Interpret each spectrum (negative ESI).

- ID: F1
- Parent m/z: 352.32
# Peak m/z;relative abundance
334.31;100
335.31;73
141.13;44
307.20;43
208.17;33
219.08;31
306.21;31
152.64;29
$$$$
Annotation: The ion is C22H42NO2-. This scan alone may not settle the call. Retention time: 526 s.

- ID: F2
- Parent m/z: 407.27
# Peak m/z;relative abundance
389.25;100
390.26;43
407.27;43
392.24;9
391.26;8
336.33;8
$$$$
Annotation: Ion formula probably C20H39O8-. This scan alone may not settle the call. Retention time: 526 s.

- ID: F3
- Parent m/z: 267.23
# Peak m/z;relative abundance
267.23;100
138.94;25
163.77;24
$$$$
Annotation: Ion formula probably C17H31O2-. Possibly formed in the source. Retention time: 529 s.

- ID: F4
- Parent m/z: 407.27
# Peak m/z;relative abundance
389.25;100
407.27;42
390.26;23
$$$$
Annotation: Ion formula probably C20H39O8-. This scan alone may not settle the call. Retention time: 530 s.

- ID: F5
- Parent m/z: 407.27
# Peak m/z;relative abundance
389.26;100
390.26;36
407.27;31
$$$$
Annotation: Ion formula probably C20H39O8-. This scan alone may not settle the call. Retention time: 533 s.

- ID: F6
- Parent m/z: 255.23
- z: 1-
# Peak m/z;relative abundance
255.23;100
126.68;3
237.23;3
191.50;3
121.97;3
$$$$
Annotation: The ion is C16H31O2-. This scan alone may not settle the call. Retention time: 535 s.

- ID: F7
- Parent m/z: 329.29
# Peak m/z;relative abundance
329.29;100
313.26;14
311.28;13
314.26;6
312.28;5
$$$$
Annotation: Ion formula probably C20H41OS-. This scan alone may not settle the call. Retention time: 537 s.

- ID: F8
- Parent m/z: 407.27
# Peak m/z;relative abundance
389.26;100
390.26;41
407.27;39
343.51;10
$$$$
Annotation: Ion formula probably C20H39O8-. This scan alone may not settle the call. Retention time: 537 s.

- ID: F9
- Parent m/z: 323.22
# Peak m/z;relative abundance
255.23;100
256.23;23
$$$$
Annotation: The ion is C17H32NaO4-. Another ion of the same compound would help confirm this. Retention time: 539 s.

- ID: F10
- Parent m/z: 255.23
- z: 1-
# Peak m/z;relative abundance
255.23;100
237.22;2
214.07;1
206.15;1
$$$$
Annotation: The ion is C16H31O2-. This scan alone may not settle the call. Retention time: 540 s.

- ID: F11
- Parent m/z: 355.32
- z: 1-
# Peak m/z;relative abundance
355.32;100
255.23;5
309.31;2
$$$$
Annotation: The ion is C22H43O3-. This scan alone may not settle the call. Retention time: 541 s.

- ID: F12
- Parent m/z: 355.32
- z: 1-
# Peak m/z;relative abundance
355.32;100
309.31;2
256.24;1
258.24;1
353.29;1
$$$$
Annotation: The ion is C22H43O3-. This scan alone may not settle the call. Retention time: 543 s.

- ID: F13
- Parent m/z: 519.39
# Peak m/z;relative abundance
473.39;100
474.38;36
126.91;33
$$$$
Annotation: The ion is C28H55O8-. This scan alone may not settle the call. Retention time: 544 s.

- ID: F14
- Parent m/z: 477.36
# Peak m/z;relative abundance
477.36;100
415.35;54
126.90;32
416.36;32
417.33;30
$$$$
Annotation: The ion is C29H49O5-. This scan alone may not settle the call. Retention time: 546 s.

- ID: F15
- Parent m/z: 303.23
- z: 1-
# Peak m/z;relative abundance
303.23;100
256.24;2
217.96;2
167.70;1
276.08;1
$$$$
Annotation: Ion formula probably C20H31O2-. This scan alone may not settle the call. Retention time: 547 s.

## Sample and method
Organism or sample type: Asparagopsis taxiformis
Mass spectrometer: Bruker timsTOF
Time: Spring
Sampling year: 2023
Material: gametophyte thalli
Sample metadata: site: Bat galim
Title: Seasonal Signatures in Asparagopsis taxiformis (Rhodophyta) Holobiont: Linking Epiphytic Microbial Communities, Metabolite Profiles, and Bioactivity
